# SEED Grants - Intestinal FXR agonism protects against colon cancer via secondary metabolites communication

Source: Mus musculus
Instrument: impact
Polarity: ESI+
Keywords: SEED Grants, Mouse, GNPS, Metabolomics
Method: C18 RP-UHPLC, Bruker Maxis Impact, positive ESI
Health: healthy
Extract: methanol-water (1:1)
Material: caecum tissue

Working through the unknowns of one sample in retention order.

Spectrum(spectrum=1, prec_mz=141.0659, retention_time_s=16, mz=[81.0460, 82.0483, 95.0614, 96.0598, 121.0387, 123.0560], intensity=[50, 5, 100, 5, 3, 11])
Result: Ion formula C6H9N2O2+; adduct and structure open. This scan alone may not settle the call.

Spectrum(spectrum=2, prec_mz=165.0546, retention_time_s=20, mz=[77.0364, 84.0959, 91.0569, 92.0612, 94.0399, 94.0628, 95.0486, 98.0618, 104.0605, 107.0246, 107.0745, 118.0378, 119.0484, 120.0763, 121.0556, 123.0441, 124.0488, 133.0569, 149.0457, 150.0399, 151.0493], intensity=[4, 4, 30, 6, 6, 4, 100, 5, 4, 11, 6, 6, 57, 5, 7, 28, 19, 5, 54, 7, 5], ann=["", "", "", "", "", "", "C6H7O+ (loss of C3H2O2)", "", "", "", "", "", "C8H7O+ (loss of CH2O2)", "", "", "C7H7O2+ (loss of C2H2O)", "", "", "", "", ""])
Result: Ion formula C9H9O3+; adduct and structure open. This scan alone may not settle the call. Confidence 0.98.

Spectrum(spectrum=3, prec_mz=292.1653, retention_time_s=24, mz=[84.0811, 85.0415, 100.0227, 100.0776, 105.0589, 107.0503, 112.0778, 136.0761, 142.0327, 146.0611, 153.0542, 169.0977, 174.0550, 191.0808, 202.1229, 203.1246, 206.1191, 230.1144, 230.1369, 247.1446, 275.1392, 292.1686], intensity=[14, 15, 12, 15, 13, 100, 31, 79, 16, 51, 13, 33, 15, 20, 51, 13, 17, 12, 26, 46, 97, 27], ann=["C5H10N+", "", "", "", "", "", "", "C8H10NO+", "", "", "C8H9O3+", "C8H13N2O2+", "C10H8NO2+", "C10H11N2O2+", "C13H16NO+ (loss of C2H6N2O2)", "", "", "", "", "C14H19N2O2+ (loss of CH3NO)", "C15H19N2O3+ (loss of NH3)", "C15H22N3O3+ (precursor)"])
Result: Likely formula C15H21N3O3 ([M+H]+, ion C15H22N3O3+). This scan alone may not settle the call. Confidence 0.75.

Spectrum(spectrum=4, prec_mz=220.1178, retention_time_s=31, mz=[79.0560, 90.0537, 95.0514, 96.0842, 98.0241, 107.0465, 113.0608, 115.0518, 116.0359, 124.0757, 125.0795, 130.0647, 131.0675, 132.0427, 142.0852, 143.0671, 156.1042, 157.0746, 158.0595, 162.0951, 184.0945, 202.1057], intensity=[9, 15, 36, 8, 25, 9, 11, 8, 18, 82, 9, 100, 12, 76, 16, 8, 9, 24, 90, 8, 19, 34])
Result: Ion formula C9H18NO5+; adduct and structure open. This scan alone may not settle the call.

Spectrum(spectrum=5, prec_mz=242.1860, retention_time_s=34, mz=[84.0821, 85.0398, 85.0679, 96.0809, 108.0764, 111.0528, 112.0751, 113.0351, 113.1072, 124.0772, 141.1024, 142.1043, 143.1079, 152.1445, 168.0925, 169.0976, 170.1031, 178.0891, 180.1341, 197.1639, 225.1593, 242.1847], intensity=[31, 12, 10, 19, 10, 11, 37, 33, 46, 12, 82, 21, 8, 47, 9, 14, 16, 8, 15, 60, 100, 22], ann=["", "C3H5N2O+", "", "C6H10N+", "", "", "C6H10NO+", "C4H5N2O2+", "C6H13N2+", "", "C7H13N2O+", "", "", "", "", "C8H13N2O2+ (loss of C4H11N)", "", "", "", "C11H21N2O+ (loss of CH3NO)", "C12H21N2O2+ (loss of NH3)", "C12H24N3O2+ (precursor)"])
Result: Likely formula C12H23N3O2 ([M+H]+, ion C12H24N3O2+). Confidence 0.81.
Candidates for C12H23N3O2 [M+H]+, with the chance of each: 3-(4-aminobutyl)-6-(2-methylpropyl)piperazine-2,5-dione, CC(C)CC1NC(=O)C(CCCCN)NC1=O: 0.24; 3-(4-aminobutyl)-6-[(2S)-butan-2-yl]piperazine-2,5-dione, CCC(C)C1NC(=O)C(CCCCN)NC1=O (in silico): 0.06; not listed: 0.70

Spectrum(spectrum=6, prec_mz=209.1278, retention_time_s=37, mz=[120.0837, 137.0453, 146.0616, 149.1069, 150.1116, 191.1159, 209.1291], intensity=[3, 5, 4, 100, 15, 10, 12], ann=["", "", "", "C9H13N2+ (loss of C2H4O2)", "", "", "C11H17N2O2+ (precursor)"])
Result: Ion formula C11H17N2O2+; adduct and structure open. This scan alone may not settle the call. Confidence 0.97.

Spectrum(spectrum=7, prec_mz=285.1343, retention_time_s=44, mz=[84.0809, 93.0438, 103.0550, 110.0720, 120.0813, 121.0845, 130.0703, 132.0780, 138.0666, 155.0918, 166.0680, 171.0949, 191.0692, 195.0908, 203.0826, 205.0940, 212.1167, 213.1200, 249.0901, 257.1406, 267.1255, 285.1346], intensity=[7, 10, 6, 100, 34, 5, 5, 7, 6, 5, 7, 4, 4, 7, 17, 4, 39, 9, 7, 8, 5, 32], ann=["C5H10N+", "C5H5N2+", "C8H7+", "C5H8N3+", "C8H10N+", "", "", "", "C6H8N3O+", "C6H11N4O+", "", "", "", "C13H11N2+ (loss of C2H6N2O2)", "", "", "", "", "", "C14H17N4O+ (loss of CO)", "", "C15H17N4O2+ (precursor)"])
Result: Ion formula probably C15H17N4O2+. Class: Carboxylic acids and derivatives. Confidence 0.54.
Candidates for C15H16N4O2 [M+H]+, with the chance of each: CYCLO(-HIS-PHE), O=C1NC(Cc2cnc[nH]2)C(=O)NC1Cc1ccccc1: 0.34; not listed: 0.66

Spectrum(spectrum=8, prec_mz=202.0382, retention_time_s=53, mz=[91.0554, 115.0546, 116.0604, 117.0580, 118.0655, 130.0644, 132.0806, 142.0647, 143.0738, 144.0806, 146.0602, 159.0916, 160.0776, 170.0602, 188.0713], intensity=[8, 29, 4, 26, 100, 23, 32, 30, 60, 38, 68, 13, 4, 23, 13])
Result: Not annotated.

Spectrum(spectrum=9, prec_mz=236.1279, retention_time_s=53, mz=[89.0386, 92.0625, 99.0168, 100.0773, 103.0550, 104.0588, 107.0509, 118.0644, 119.0731, 120.0811, 131.0499, 131.0809, 132.0802, 143.0741, 146.0821, 157.0844, 167.0191, 171.0608, 172.1119, 190.1236, 191.1255, 232.9675], intensity=[3, 4, 4, 4, 18, 9, 3, 14, 100, 29, 5, 6, 8, 4, 4, 6, 3, 4, 18, 19, 13, 4], ann=["", "", "", "", "C8H7+", "", "", "C8H8N+", "C8H9N+•", "C8H10N+", "C9H7O+", "", "C9H10N+", "", "", "", "", "", "C12H14N+ (loss of CH2O2 + H2O)", "", "", ""])
Result: Ion formula C13H18NO3+; adduct and structure open. This scan alone may not settle the call. Confidence 0.98.

Spectrum(spectrum=10, prec_mz=343.1874, retention_time_s=57, mz=[109.0805, 110.0688, 113.0721, 124.0864, 130.0652, 131.0683, 136.0771, 137.0701, 152.0804, 153.0394, 153.0631, 155.0807, 159.0950, 170.0596, 190.9506, 194.1480, 197.1008, 239.1138, 284.1398, 285.1422, 326.1576, 343.1856], intensity=[10, 7, 7, 11, 81, 11, 7, 7, 11, 7, 31, 100, 15, 34, 7, 7, 15, 16, 85, 19, 9, 17], ann=["", "", "", "C6H10N3+", "C9H8N+", "", "", "C7H9N2O+", "", "", "", "C7H11N2O2+", "", "C11H8NO+", "", "", "", "", "C16H18N3O2+ (loss of CH5N3)", "", "", "C17H23N6O2+ (precursor)"])
Result: Ion formula probably C17H23N6O2+. Confidence 0.70.
Candidates for C17H22N6O2 [M+H]+, with the chance of each: NC(N)=NCCCC1NC(=O)C(Cc2c[nH]c3ccccc23)NC1=O: 0.10; not listed: 0.90

Spectrum(spectrum=11, prec_mz=304.1760, retention_time_s=66, mz=[91.0597, 98.0592, 120.0834, 130.0667, 144.0800, 172.1129, 173.1003, 175.0847, 200.1054, 201.1314, 209.1329, 212.0591, 216.1617, 217.1330, 218.1355, 222.0797, 242.1209, 245.1277, 246.1304, 277.0988, 287.1468, 304.1757], intensity=[6, 11, 23, 5, 5, 13, 4, 15, 25, 4, 5, 5, 4, 73, 14, 7, 4, 100, 12, 5, 5, 16], ann=["", "C5H8NO+", "", "", "C10H10N+", "", "", "C8H9N5+•", "C11H12N4+•", "", "", "", "", "C13H17N2O+ (loss of C2H5N3O)", "", "", "", "C14H17N2O2+ (loss of CH5N3)", "", "", "", "C15H22N5O2+ (precursor)"])
Result: Tentatively N=C(N)NCCCC1NC(=O)C(Cc2ccccc2)NC1=O or a related isomer (C15H21N5O2, [M+H]+). This scan alone may not settle the call. Confidence 0.69.
Candidates for C15H21N5O2 [M+H]+, with the chance of each: N=C(N)NCCCC1NC(=O)C(Cc2ccccc2)NC1=O: 0.69; not listed: 0.31

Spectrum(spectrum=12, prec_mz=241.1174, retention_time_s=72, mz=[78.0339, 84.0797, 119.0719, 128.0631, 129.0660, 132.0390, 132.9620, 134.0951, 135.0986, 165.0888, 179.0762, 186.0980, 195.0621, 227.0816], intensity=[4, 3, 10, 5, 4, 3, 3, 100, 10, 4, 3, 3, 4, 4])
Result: Ion formula probably C11H17N2O4+. This scan alone may not settle the call.

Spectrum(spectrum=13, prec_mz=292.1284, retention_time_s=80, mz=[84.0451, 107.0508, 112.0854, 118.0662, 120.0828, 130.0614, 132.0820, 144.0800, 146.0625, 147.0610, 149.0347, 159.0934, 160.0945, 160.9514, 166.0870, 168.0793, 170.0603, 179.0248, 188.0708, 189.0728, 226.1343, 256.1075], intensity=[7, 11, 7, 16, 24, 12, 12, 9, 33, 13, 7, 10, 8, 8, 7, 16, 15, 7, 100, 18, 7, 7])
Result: Ion formula probably C14H18N3O4+. This scan alone may not settle the call.

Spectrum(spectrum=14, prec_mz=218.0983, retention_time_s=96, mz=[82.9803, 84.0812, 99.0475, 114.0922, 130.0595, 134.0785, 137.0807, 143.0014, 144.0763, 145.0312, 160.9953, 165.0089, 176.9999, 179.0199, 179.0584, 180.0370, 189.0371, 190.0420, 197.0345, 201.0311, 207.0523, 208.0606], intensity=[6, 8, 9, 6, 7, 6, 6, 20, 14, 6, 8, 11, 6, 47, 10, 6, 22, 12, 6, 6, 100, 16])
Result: No annotation.

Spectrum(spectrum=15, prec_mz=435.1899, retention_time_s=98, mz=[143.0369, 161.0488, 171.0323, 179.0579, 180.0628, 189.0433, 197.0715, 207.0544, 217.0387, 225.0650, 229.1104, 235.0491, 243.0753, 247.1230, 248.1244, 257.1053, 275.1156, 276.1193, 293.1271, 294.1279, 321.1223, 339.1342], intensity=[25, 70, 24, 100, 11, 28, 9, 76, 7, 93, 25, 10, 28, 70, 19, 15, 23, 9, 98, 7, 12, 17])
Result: Formula candidates: C17H31N4O7S+ (score 0.12, explains 100%).

Spectrum(spectrum=16, prec_mz=195.1127, retention_time_s=127, mz=[91.0565, 93.0571, 94.0610, 96.0437, 105.0710, 109.0780, 110.0866, 121.0809, 123.0442, 133.0733, 135.0435, 135.0934, 136.0995, 137.1044, 149.1063, 150.1147, 151.1184, 151.9753, 158.9960, 177.1000, 178.1037, 195.1120], intensity=[5, 7, 6, 9, 6, 7, 7, 9, 6, 5, 19, 47, 76, 6, 100, 50, 6, 5, 5, 10, 6, 89], ann=["", "", "", "C5H6NO+ (loss of C5H9NO)", "", "", "", "", "C7H7O2+ (loss of C3H8N2)", "", "C8H7O2+ (loss of C2H8N2)", "", "C8H12N2+•", "", "C9H13N2+ (loss of CH2O2)", "C9H14N2+•", "", "", "", "", "", ""])
Result: Ion formula probably C10H15N2O2+. The call may need more than this one scan. Confidence 0.80.

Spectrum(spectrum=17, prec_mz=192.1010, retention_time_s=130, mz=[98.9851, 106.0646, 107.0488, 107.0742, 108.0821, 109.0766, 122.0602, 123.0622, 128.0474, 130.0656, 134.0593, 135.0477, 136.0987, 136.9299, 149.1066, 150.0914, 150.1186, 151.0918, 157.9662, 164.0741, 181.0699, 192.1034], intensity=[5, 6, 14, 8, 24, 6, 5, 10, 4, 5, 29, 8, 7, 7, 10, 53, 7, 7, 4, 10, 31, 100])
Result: Neutral losses: C2H2O to 150.0914. Low-mass fragments fit 150.0914 C9H12NO+, 130.0656 C9H8N+, 122.0602 C7H8NO+, 106.0646 C7H8N+.

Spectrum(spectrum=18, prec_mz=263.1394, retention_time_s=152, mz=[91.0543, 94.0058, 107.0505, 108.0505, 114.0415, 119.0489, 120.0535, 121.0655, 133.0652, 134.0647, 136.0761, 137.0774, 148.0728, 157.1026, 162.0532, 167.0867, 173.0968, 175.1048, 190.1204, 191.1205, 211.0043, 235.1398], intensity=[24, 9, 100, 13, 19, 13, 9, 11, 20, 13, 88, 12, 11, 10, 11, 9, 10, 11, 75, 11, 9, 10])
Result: Ion formula C14H19N2O3+; adduct and structure open.

Spectrum(spectrum=19, prec_mz=277.1542, retention_time_s=154, mz=[91.0548, 107.0496, 108.0514, 114.0901, 119.0488, 120.0509, 120.0810, 124.0872, 126.0896, 136.0755, 137.0802, 147.0646, 148.0760, 162.0943, 171.1140, 184.0772, 204.1369, 205.1401, 213.1134, 219.0612, 232.1320, 233.1351], intensity=[14, 54, 14, 8, 17, 4, 5, 13, 4, 100, 13, 6, 8, 7, 11, 3, 14, 9, 7, 4, 5, 6], ann=["C7H7+", "C7H7O+", "", "", "C8H7O+", "", "C8H10N+", "", "", "C8H10NO+", "", "", "C9H10NO+", "", "", "", "", "", "", "", "C14H18NO2+ (loss of CH3NO)", ""])
Result: Likely formula C15H20N2O3 ([M+H]+, ion C15H21N2O3+). This scan alone may not settle the call. Confidence 0.77.
Candidates for C15H20N2O3 [M+H]+, with the chance of each: Cyclo(Tyr-Leu), CC(C)CC1NC(=O)C(Cc2ccc(O)cc2)NC1=O: 0.17; CCC(C)C1NC(=O)C(Cc2ccc(O)cc2)NC1=O: 0.04; not listed: 0.79

Spectrum(spectrum=20, prec_mz=277.1546, retention_time_s=157, mz=[86.0989, 91.0556, 93.0679, 103.0539, 107.0495, 108.0454, 114.0440, 114.0919, 118.0633, 119.0490, 120.0810, 121.0857, 123.0418, 124.0900, 136.0757, 137.0827, 154.0884, 161.0879, 171.1116, 204.0386, 204.1409], intensity=[6, 10, 4, 22, 42, 4, 5, 4, 5, 7, 100, 6, 4, 4, 50, 4, 4, 5, 8, 3, 13], ann=["", "", "", "C8H7+", "C7H7O+", "", "", "", "", "C8H7O+", "C8H10N+", "", "", "", "C8H10NO+", "", "", "", "", "", ""])
Result: Tentatively Cyclo(Tyr-Leu), CC(C)CC1NC(=O)C(Cc2ccc(O)cc2)NC1=O or a related isomer (C15H20N2O3, [M+H]+). Class: Carboxylic acids and derivatives. Confidence 0.65.
Candidates for C15H20N2O3 [M+H]+, with the chance of each: Cyclo(Tyr-Leu), CC(C)CC1NC(=O)C(Cc2ccc(O)cc2)NC1=O: 0.48; CCC(C)C1NC(=O)C(Cc2ccc(O)cc2)NC1=O: 0.09; not listed: 0.43

Spectrum(spectrum=21, prec_mz=208.0967, retention_time_s=170, mz=[91.0569, 97.0168, 103.0552, 105.0626, 107.0742, 120.0812, 121.0859, 147.1004, 163.0890, 204.1387], intensity=[4, 3, 19, 3, 3, 100, 13, 3, 3, 3], ann=["", "", "", "", "", "C8H10N+ phenylalanine immonium", "", "", "", ""])
Result: [M+H]+ of C11H13NO3, probably N-acetylphenylalanine, CC(=O)NC(Cc1ccccc1)C(=O)O. Class: Carboxylic acids and derivatives. This scan alone may not settle the call. Confidence 0.77.
Candidates for C11H13NO3 [M+H]+, with the chance of each: N-acetylphenylalanine, CC(=O)NC(Cc1ccccc1)C(=O)O: 0.77; not listed: 0.23

Spectrum(spectrum=22, prec_mz=266.1024, retention_time_s=174, mz=[91.0559, 101.0243, 103.0551, 107.0508, 120.0807, 121.0834, 131.0504, 146.0574, 156.0792, 174.0922, 175.0977, 184.0760, 202.0842, 203.0888, 211.1001, 257.1033], intensity=[3, 5, 17, 5, 100, 10, 4, 3, 4, 6, 5, 10, 12, 6, 3, 3], ann=["", "", "", "", "C8H10N+", "", "", "", "", "", "", "C12H10NO+ (loss of CH6O4)", "", "", "", ""])
Result: Likely formula C13H15NO5 ([M+H]+, ion C13H16NO5+). Class: Carboxylic acids and derivatives. This scan alone may not settle the call. Confidence 0.73.
Candidates for C13H15NO5 [M+H]+, with the chance of each: N-succinyl-phenylalanine, O=C(O)CCC(=O)NC(Cc1ccccc1)C(=O)O: 0.35; COC(=O)C(Cc1ccccc1)NC(=O)CC(=O)O: 0.03; CC(C(=O)O)C(=O)NC(Cc1ccccc1)C(=O)O: 0.03; not listed: 0.59
